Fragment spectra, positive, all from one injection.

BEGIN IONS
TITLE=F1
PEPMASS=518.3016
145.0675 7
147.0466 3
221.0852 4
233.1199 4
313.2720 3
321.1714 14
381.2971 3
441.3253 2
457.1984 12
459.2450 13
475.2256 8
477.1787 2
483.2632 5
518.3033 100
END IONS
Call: Neutral losses: H2O + NH3 to 483.2632. tR 1.9 min.

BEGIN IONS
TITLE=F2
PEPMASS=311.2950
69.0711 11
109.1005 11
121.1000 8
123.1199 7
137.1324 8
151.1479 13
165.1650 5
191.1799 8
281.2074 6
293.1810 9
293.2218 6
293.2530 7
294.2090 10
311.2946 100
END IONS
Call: The ion is C20H39O2+. tR 1.7 min.

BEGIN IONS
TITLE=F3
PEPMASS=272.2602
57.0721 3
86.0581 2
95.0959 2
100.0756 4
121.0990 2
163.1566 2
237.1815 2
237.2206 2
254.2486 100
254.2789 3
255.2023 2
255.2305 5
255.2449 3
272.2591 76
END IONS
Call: Ion formula probably C16H34NO2+. A better scan would help confirm this. Estimated probability 0.66. tR 1.9 min.
Annotated peaks: 100.0756 C5H10NO+; 254.2486 C16H32NO+ loss of H2O; 255.2305 C16H31O2+ loss of NH3; 272.2591 C16H34NO2+ (precursor)
Structure candidates for C16H30O2 [M+NH4]+, most likely first: 5-Dodecyldihydro-2(3H)-furanone, CCCCCCCCCCCCC1CCC(=O)O1, p=0.06; 5-hexadecanolide, CCCCCCCCCCCC1CCCC(=O)O1, p=0.05; not listed, p=0.89

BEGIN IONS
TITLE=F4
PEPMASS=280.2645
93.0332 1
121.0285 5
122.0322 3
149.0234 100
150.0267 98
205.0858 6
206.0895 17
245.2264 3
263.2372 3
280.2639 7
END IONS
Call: Ion formula probably C18H34NO+. Another ion of the same compound would help confirm this. Some main peaks are unassigned, so the spectrum may be mixed. tR 2.1 min.

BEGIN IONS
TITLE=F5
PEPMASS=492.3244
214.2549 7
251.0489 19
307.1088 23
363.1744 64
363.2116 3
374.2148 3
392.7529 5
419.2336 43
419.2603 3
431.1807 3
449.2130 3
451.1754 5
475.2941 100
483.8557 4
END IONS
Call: Ion formula probably C28H47NO4P+. Another ion of the same compound would help confirm this. Estimated probability 0.81. tR 1.7 min.
Annotated peaks: 307.1088 C16H20O4P+; 363.1744 C20H28O4P+; 419.2336 C24H36O4P+ loss of C4H11N

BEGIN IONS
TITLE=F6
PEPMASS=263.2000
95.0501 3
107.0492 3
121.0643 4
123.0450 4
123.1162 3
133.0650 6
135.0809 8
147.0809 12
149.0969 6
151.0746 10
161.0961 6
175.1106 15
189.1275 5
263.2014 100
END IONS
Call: Likely formula C17H26O2 ([M+H]+, ion C17H27O2+). Estimated probability 0.96. tR 1.8 min.
Annotated peaks: 95.0501 C6H7O+; 107.0492 C7H7O+; 121.0643 C8H9O+; 123.0450 C7H7O2+; 123.1162 C9H15+; 133.0650 C9H9O+; 135.0809 C9H11O+; 147.0809 C10H11O+; 149.0969 C10H13O+; 151.0746 C9H11O2+; 161.0961 C11H13O+; 189.1275 C13H17O+ loss of C4H10O; 263.2014 C17H27O2+ (precursor)

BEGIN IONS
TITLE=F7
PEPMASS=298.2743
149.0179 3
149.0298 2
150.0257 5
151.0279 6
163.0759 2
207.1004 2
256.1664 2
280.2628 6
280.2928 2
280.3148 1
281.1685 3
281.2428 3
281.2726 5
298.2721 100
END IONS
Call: The ion is C18H36NO2+. tR 1.9 min.

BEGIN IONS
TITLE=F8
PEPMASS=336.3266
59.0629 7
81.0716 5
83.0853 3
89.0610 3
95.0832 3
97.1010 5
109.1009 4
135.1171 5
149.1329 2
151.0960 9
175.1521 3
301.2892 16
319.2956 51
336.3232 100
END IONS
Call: Neutral losses: H2O + NH3 to 301.2892. Small ions: 135.1171 C10H15+, 109.1009 C8H13+, 97.1010 C7H13+, 83.0853 C6H11+. tR 1.9 min.

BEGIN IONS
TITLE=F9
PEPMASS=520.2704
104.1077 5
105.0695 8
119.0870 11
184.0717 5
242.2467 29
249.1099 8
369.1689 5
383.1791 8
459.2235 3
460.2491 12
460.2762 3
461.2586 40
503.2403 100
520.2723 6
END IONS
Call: Ion formula probably C31H38NO6+. Estimated probability 0.58. tR 1.7 min.
Annotated peaks: 105.0695 C8H9+; 369.1689 C22H25O5+; 460.2491 C29H34NO4+ loss of C2H4O2; 461.2586 C29H35NO4+•; 503.2403 C31H35O6+ loss of NH3; 520.2723 C31H38NO6+ (precursor)

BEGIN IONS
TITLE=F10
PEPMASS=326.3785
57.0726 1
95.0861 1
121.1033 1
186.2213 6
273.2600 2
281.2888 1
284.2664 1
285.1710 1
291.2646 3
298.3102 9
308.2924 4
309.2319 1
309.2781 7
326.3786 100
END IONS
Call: Ion formula probably C22H48N+. tR 1.9 min.

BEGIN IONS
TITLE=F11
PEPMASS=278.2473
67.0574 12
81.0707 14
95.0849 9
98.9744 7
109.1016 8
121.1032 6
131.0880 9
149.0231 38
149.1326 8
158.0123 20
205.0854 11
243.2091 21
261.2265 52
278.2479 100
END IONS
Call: Small ions: 149.1326 C11H17+, 109.1016 C8H13+, 95.0849 C7H11+, 81.0707 C6H9+. tR 1.7 min.

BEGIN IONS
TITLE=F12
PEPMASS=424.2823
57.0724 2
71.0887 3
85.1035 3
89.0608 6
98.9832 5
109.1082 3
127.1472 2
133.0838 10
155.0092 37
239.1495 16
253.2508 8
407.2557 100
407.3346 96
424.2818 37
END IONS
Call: Neutral losses: NH3 to 407.2557. Small ions: 89.0608 C4H9O2+. tR 1.8 min.

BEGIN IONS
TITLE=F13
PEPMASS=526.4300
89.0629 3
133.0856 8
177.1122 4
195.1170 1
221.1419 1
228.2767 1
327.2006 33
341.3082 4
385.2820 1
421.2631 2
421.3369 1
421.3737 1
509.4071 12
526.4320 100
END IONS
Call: Likely formula C27H56O8 ([M+NH4]+, ion C27H60NO8+). Class: Organooxygen compounds. Estimated probability 0.89. tR 2.0 min.
Annotated peaks: 327.2006 C14H31O8+; 509.4071 C27H57O8+ loss of NH3; 526.4320 C27H60NO8+ (precursor)

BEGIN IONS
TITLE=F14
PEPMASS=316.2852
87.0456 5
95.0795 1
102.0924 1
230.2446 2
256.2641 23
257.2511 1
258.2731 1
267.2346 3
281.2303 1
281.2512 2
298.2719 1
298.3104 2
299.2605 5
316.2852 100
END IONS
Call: Ion formula probably C18H38NO3+. Another ion of the same compound would help confirm this. Estimated probability 0.58. tR 2.0 min.
Annotated peaks: 256.2641 C16H34NO+ loss of C2H4O2; 316.2852 C18H38NO3+ (precursor)

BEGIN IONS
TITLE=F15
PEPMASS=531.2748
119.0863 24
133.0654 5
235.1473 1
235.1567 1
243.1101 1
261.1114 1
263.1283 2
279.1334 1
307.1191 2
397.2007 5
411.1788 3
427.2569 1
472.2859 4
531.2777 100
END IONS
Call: Ion formula probably C33H39O6+. Another ion of the same compound would help confirm this. Estimated probability 0.66. tR 2.2 min.
Annotated peaks: 119.0863 C9H11+; 133.0654 C9H9O+; 235.1473 C18H19+; 263.1283 C15H19O4+; 307.1191 C16H19O6+; 397.2007 C24H29O5+; 411.1788 C24H27O6+; 531.2777 C33H39O6+ (precursor)

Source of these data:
Species: Mus musculus
Strain: C57BL/6
Treatment: high-fat diet plus streptozotocin
Material: dorsal root ganglia
Time: 24 weeks of age
Study: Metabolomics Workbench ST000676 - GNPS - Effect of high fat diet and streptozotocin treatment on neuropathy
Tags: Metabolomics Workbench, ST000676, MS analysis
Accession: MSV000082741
